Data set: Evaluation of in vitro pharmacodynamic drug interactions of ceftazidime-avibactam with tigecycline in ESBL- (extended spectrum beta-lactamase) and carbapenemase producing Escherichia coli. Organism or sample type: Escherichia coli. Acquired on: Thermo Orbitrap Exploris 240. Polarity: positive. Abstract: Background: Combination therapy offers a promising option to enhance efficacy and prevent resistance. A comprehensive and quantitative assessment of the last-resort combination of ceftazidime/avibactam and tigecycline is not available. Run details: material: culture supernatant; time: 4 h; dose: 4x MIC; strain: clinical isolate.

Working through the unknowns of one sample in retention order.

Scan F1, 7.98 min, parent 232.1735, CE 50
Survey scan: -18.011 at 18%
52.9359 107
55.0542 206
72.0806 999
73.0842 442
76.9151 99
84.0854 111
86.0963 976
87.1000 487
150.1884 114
Tentatively ValylIsoleucine, CCC(C)C(NC(=O)C(N)C(C)C)C(=O)O or a related isomer (C11H22N2O3, [M+H]+). The selected precursor is its M+1 isotope peak. Estimated probability 0.51.

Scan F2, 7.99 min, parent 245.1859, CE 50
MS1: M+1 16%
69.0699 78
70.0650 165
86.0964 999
Tentatively H-Leu-Ile-OH, CCC(C)C(NC(=O)C(N)CC(C)C)C(=O)O or a related isomer (C12H24N2O3, [M+H]+). Class: Carboxylic acids and derivatives. Estimated probability 0.58.
Fragment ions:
  69.0699 = C5H9+
  70.0650 = C4H8N+
  86.0964 = C5H12N+

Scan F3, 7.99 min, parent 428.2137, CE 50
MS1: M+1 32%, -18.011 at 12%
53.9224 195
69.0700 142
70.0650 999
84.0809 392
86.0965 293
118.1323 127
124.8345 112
By mass alone: 86.0965 C5H12N+, 84.0809 C5H10N+, 70.0650 C4H8N+, 69.0700 C5H9+. Commonly read as 86.0965 (leucine or isoleucine immonium), 84.0809 (lysine or pipecolate immonium), 70.0650 (proline immonium), though other structures fit.

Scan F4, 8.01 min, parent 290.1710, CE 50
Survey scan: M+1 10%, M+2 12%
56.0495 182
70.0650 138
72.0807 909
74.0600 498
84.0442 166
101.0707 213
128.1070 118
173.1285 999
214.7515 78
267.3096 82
Tentatively Thr-Val-Ala, CC(NC(=O)C(NC(=O)C(N)C(C)O)C(C)C)C(=O)O or a related isomer (C12H23N3O5, [M+H]+). Estimated probability 0.60.
Fragment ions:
  56.0495 = C3H6N+
  70.0650 = C4H8N+
  72.0807 = C4H10N+
  74.0600 = C3H8NO+
  84.0442 = C4H6NO+
  101.0707 = C4H9N2O+
  128.1070 = C7H14NO+
  173.1285 = C8H17N2O2+
Candidates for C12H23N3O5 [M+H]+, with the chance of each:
  Thr-Val-Ala, CC(NC(=O)C(NC(=O)C(N)C(C)O)C(C)C)C(=O)O 0.60
  other 0.40

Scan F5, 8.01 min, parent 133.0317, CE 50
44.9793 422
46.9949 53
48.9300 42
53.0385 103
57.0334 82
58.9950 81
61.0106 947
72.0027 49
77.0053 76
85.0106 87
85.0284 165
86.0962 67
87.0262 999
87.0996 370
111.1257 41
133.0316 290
C5H9O2S+; most likely C5H8O2S as [M+H]+. No structure assigned. Estimated probability 0.73. The spectrum may be mixed.
Fragment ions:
  44.9793 = CHS+ (loss of C4H8O2)
  46.9949 = CH3S+ (loss of C4H6O2)
  53.0385 = C4H5+ (loss of CH4O2S)
  57.0334 = C3H5O+ (loss of C2H4OS)
  58.9950 = C2H3S+ (loss of C3H6O2)
  61.0106 = C2H5S+ (loss of C3H4O2)
  77.0053 = C2H5OS+ (loss of C3H4O)
  85.0106 = C4H5S+ (loss of CH4O2)
  85.0284 = C4H5O2+ (loss of CH4S)
  87.0262 = C4H7S+ (loss of CH2O2)
  133.0316 = C5H9O2S+ precursor
Candidates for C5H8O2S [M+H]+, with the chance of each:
  3-methylsulfanyloxolan-2-one, CSC1CCOC1=O 0.19
  other 0.81

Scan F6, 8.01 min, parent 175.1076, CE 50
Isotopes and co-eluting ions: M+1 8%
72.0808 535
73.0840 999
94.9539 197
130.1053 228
Ion formula C7H15N2O3+; adduct and structure open. A better scan would help confirm this. Much of the strong signal is not assigned to this ion.

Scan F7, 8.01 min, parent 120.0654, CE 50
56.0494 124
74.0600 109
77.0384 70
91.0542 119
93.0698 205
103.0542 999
Ion formula C4H10NO3+; adduct and structure open. The spectrum may be mixed.

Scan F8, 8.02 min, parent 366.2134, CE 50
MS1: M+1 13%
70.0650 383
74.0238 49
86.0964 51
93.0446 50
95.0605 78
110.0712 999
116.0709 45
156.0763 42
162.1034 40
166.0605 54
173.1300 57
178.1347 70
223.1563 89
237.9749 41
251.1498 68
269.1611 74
Tentatively CCC(C)C(NC(=O)C(Cc1cnc[nH]1)NC(=O)C1CCCN1)C(=O)O or a related isomer (C17H27N5O4, [M+H]+). Class: Carboxylic acids and derivatives. Estimated probability 0.51.
Fragment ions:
  70.0650 = C4H8N+
  74.0238 = C2H4NO2+
  86.0964 = C5H12N+
  93.0446 = C5H5N2+
  95.0605 = C5H7N2+
  110.0712 = C5H8N3+
  116.0709 = C5H10NO2+
  156.0763 = C6H10N3O2+
  162.1034 = C9H12N3+
  166.0605 = C7H8N3O2+
  251.1498 = C12H19N4O2+
  269.1611 = C12H21N4O3+ (loss of C5H7NO)
Candidates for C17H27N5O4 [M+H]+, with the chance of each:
  CC(C)CC(NC(=O)C(Cc1cnc[nH]1)NC(=O)C1CCCN1)C(=O)O 0.29
  CCC(C)C(NC(=O)C(Cc1cnc[nH]1)NC(=O)C1CCCN1)C(=O)O 0.14
  other 0.57
